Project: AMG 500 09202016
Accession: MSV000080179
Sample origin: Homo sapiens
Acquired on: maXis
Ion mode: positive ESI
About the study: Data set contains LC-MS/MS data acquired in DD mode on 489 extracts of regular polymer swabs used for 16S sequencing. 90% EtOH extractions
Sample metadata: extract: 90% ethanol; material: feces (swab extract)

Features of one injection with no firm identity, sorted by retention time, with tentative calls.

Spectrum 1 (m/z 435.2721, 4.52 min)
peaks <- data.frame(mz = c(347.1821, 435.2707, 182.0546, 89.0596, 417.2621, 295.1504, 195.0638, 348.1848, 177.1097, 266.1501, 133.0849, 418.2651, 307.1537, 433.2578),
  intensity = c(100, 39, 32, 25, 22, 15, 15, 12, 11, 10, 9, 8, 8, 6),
  annotation = c("C18H28NaO5+ (loss of C5H12O)", "C23H40NaO6+ precursor", NA, NA, NA, "C14H24NaO5+ (loss of C9H16O)", NA, NA, NA, "C15H22O4+•", NA, NA, NA, NA))
Interpretation: Best ion formula, uncertain: C23H40NaO6+. This spectrum alone may not be enough to confirm it.

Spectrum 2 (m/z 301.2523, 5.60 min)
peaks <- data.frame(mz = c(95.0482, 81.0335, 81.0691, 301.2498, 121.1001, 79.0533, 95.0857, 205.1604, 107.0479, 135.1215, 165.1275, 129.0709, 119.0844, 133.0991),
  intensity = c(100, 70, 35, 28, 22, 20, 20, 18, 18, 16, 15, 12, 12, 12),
  annotation = c("C6H7O+", "C5H5O+", "C6H9+", "C21H33O+ precursor", "C9H13+ (loss of C12H20O)", "C6H7+", "C7H11+", NA, NA, NA, "C11H17O+ (loss of C10H16)", NA, "C9H11+ (loss of C12H22O)", NA))
Interpretation: Best ion formula, uncertain: C21H33O+. This scan alone may not settle the call.
Possible structures for C21H32O [M+H]+ (probability): 2-[(1E,8Z,11Z)-heptadeca-1,8,11-trienyl]furan, CCCCCC=CCC=CCCCCCC=Cc1ccco1 0.10; not listed 0.90

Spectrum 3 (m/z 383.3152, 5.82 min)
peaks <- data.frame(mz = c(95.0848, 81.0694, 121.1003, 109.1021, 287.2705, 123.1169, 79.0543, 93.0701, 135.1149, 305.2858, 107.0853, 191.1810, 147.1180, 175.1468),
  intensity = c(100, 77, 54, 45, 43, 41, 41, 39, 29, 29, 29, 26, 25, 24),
  annotation = c("C7H11+", "C6H9+", "C9H13+", NA, NA, "C9H15+", "C6H7+", "C7H9+", NA, NA, "C8H11+", NA, NA, NA))
Interpretation: Ion formula C23H43O4+; adduct and structure open. This scan alone may not settle the call.
Possible structures for C23H42O4 [M+H]+ (probability): [(E,2S)-2-hydroxy-4-oxohenicos-12-enyl] acetate, CCCCCCCCC=CCCCCCCCC(=O)CC(O)COC(C)=O 0.09; not listed 0.91

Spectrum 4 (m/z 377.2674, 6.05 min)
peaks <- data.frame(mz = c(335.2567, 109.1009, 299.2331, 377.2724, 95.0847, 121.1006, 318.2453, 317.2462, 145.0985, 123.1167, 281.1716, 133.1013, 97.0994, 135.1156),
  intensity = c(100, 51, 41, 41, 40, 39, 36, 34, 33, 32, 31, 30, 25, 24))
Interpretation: Mass differences fit C2H2O to 335.2567, C2H4O2 to 317.2462. Low-mass fragments fit 133.1013 C10H13+, 123.1167 C9H15+, 121.1006 C9H13+, 109.1009 C8H13+. No formula scored well. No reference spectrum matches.

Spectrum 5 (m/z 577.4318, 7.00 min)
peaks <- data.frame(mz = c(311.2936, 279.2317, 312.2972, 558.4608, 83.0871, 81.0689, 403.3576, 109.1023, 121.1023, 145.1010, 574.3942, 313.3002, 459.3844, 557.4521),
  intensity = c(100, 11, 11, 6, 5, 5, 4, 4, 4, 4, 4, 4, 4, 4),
  annotation = c("C20H39O2+", "C18H31O2+", NA, NA, NA, "C6H9+", NA, NA, NA, "C11H13+", NA, NA, NA, NA))
Interpretation: Ion C31H61O9+, likely [M+H]+ of C31H60O9; structure open. This scan alone may not settle the call.
Possible structures for C31H60O9 [M+H]+ (probability): CCCCCCCCCCCCCCCCCC(=O)OCCOCCOCCOCCOCCOCCC(=O)O 0.27; CCCCCCCCCCCCCCCCCC(=O)OCCOCCOCCOCCOCCOCC(=O)OC 0.11; not listed 0.62

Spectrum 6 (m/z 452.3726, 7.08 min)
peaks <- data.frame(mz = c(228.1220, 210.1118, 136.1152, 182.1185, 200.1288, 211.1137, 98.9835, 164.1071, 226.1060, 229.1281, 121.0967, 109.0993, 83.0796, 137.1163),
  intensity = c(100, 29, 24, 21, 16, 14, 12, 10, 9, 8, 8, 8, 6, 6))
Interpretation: Low-mass fragments fit 164.1071 C10H14NO+, 121.0967 C4H13N2O2+. No formula scored well. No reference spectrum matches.

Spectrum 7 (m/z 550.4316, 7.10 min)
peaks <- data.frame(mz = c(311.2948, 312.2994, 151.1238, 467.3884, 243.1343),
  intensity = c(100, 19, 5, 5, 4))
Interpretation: Formula candidates: C29H60NO8+ (31% of fragment height). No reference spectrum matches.

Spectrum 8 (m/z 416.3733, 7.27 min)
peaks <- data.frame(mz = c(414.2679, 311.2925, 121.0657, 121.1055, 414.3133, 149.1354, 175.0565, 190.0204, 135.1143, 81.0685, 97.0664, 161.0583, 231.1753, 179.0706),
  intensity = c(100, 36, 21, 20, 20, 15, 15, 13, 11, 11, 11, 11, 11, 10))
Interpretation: Best ion formula, uncertain: C24H50NO4+. Some main peaks are unassigned, so the spectrum may be mixed.

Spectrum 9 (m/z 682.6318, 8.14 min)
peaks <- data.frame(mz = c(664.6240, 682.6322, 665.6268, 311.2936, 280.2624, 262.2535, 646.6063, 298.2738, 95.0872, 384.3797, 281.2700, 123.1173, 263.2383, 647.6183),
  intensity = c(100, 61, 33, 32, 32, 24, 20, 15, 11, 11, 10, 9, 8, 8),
  annotation = c("C42H82NO4+ (loss of H2O)", "C42H84NO5+ precursor", NA, "C20H39O2+", "C18H34NO+", "C18H32N+", NA, "C18H36NO2+", NA, NA, NA, "C9H15+", NA, NA))
Interpretation: Ion C42H84NO5+, likely [M+H]+ of C42H83NO5; structure open. This scan alone may not settle the call.

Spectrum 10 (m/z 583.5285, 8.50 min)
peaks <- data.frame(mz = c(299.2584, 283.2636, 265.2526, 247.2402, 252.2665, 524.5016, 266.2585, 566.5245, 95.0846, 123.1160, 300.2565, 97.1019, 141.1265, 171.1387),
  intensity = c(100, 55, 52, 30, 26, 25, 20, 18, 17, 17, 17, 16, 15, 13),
  annotation = c("C18H35O3+", "C18H35O2+", "C18H33O+", NA, NA, NA, NA, NA, "C7H11+", "C9H15+", NA, "C7H13+", "C9H17O+", "C10H19O2+"))
Interpretation: Best ion formula, uncertain: C36H71O5+. This scan alone may not settle the call.
Possible structures for C36H70O5 [M+H]+ (probability): 12-(12-hydroxyoctadecanoyloxy)octadecanoic acid, CCCCCCC(O)CCCCCCCCCCC(=O)OC(CCCCCC)CCCCCCCCCCC(=O)O 0.05; 2-(2-hexadecanoyloxyethoxy)ethyl hexadecanoate, CCCCCCCCCCCCCCCC(=O)OCCOCCOC(=O)CCCCCCCCCCCCCCC 0.03; 2-(12-hydroxyoctadecanoyloxy)octadecanoic acid, CCCCCCCCCCCCCCCCC(OC(=O)CCCCCCCCCCC(O)CCCCCC)C(=O)O 0.03; 12-(7-hydroxyoctadecanoyloxy)octadecanoic acid, CCCCCCCCCCCC(O)CCCCCC(=O)OC(CCCCCC)CCCCCCCCCCC(=O)O 0.03; not listed 0.86

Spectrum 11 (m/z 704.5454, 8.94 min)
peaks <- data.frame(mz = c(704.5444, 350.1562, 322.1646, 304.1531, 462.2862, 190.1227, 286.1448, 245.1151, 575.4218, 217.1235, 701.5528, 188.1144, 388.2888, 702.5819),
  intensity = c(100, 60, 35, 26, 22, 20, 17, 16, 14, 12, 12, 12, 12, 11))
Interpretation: No formula scored well. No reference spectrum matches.

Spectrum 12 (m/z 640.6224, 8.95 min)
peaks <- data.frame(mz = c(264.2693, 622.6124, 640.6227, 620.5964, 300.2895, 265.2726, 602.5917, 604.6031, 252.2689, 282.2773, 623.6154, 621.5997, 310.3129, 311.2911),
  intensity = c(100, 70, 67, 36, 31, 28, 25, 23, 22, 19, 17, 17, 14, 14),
  annotation = c("C18H34N+", "C40H80NO3+ (loss of H2O)", NA, NA, "C18H38NO2+", NA, NA, "C40H78NO2+ (loss of 2 H2O)", "C17H34N+", NA, NA, NA, NA, NA))
Interpretation: Best ion formula, uncertain: C40H82NO4+.

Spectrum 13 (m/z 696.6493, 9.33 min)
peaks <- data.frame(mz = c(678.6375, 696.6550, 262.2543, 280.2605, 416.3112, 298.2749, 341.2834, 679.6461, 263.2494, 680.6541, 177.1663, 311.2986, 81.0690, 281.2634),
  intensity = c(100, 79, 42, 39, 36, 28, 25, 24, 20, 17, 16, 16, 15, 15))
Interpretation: Mass differences fit H2O to 678.6375. No formula scored well. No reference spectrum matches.

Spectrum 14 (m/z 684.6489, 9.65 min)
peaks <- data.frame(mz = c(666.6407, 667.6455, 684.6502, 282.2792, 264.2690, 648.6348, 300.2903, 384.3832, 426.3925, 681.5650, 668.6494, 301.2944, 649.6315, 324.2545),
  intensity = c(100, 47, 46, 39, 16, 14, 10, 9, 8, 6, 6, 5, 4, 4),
  annotation = c("C42H84NO4+ (loss of H2O)", NA, "C42H86NO5+ precursor", "C18H36NO+", "C18H34N+", NA, "C18H38NO2+", "C24H50NO2+", "C26H52NO3+", NA, NA, NA, NA, NA))
Interpretation: Ion C42H86NO5+, likely [M+H]+ of C42H85NO5; structure open. Likely class: Sphingolipids.

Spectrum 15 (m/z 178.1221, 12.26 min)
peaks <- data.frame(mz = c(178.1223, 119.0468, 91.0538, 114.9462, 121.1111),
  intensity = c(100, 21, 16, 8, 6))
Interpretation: Best ion formula, uncertain: C11H16NO+.
